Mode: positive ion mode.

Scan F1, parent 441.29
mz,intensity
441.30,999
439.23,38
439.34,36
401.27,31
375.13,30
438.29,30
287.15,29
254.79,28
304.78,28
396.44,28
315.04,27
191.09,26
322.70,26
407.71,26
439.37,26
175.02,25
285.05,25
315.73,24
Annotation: Ion formula probably C26H42NaO4+. May be an in-source fragment. Retention 10.7 min.

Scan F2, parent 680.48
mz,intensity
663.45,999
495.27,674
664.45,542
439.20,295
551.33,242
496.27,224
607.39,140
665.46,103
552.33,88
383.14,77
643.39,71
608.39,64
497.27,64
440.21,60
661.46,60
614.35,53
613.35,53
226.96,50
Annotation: [M+NH4]+ of C42H63O4P; best candidate, uncertain: Tris(2,4-di-tert-butylphenyl)phosphate, CC(C)(C)c1ccc(OP(=O)(Oc2ccc(C(C)(C)C)cc2C(C)(C)C)Oc2ccc(C(C)(C)C)cc2C(C)(C)C)c(C(C)(C)C)c1. Class: Organic phosphoric acids and derivatives. Retention 12.4 min.
Possible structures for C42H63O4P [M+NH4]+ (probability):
Tris(2,4-di-tert-butylphenyl)phosphate, CC(C)(C)c1ccc(OP(=O)(Oc2ccc(C(C)(C)C)cc2C(C)(C)C)Oc2ccc(C(C)(C)C)cc2C(C)(C)C)c(C(C)(C)C)c1 59%
something else 41%

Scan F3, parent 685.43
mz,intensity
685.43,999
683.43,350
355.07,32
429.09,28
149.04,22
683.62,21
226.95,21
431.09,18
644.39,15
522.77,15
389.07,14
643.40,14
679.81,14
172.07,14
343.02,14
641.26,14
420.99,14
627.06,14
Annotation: Ion formula probably C42H63NaO4P+. This ion alone may not settle the call. Retention 12.3 min.

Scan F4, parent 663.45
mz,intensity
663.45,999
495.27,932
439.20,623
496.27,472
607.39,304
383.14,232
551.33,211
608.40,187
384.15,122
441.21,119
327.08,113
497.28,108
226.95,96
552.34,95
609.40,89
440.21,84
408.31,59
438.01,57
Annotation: [M+H]+ of C42H63O4P, probably Tris(2,4-di-tert-butylphenyl)phosphate, CC(C)(C)c1ccc(OP(=O)(Oc2ccc(C(C)(C)C)cc2C(C)(C)C)Oc2ccc(C(C)(C)C)cc2C(C)(C)C)c(C(C)(C)C)c1. Class: Organic phosphoric acids and derivatives. Retention 12.4 min.
Possible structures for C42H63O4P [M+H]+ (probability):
Tris(2,4-di-tert-butylphenyl)phosphate, CC(C)(C)c1ccc(OP(=O)(Oc2ccc(C(C)(C)C)cc2C(C)(C)C)Oc2ccc(C(C)(C)C)cc2C(C)(C)C)c(C(C)(C)C)c1 80%
something else 20%

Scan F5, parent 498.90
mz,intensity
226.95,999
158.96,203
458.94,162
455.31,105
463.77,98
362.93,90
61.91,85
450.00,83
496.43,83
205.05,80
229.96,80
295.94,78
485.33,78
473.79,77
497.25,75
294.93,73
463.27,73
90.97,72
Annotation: Likely inorganic or metal-containing ion. Retention 11.8 min.

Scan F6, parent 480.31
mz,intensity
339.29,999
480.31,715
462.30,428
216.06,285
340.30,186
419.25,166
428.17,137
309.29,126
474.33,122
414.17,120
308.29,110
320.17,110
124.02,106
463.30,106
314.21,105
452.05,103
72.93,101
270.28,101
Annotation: Probably LPE 18:1, C23H46NO7P, as [M+H]+. Retention 5.3 min.

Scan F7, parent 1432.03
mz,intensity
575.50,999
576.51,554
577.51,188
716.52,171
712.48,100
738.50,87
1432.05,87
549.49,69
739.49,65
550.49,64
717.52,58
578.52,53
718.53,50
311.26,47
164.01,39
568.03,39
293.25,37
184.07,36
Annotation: Ion formula probably C79H149O17P2+. Retention 9.3 min.

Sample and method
Sample origin: Pseudomonas
MS platform: maXis
Preparation in this study: Bacterial cultures extracted with ethyl acetate or methanol; LC-MS on a maXis qTOF.
Sample metadata: extract: ethyl acetate
Project: Pseudomonas Isolates HumanLung CF
Repository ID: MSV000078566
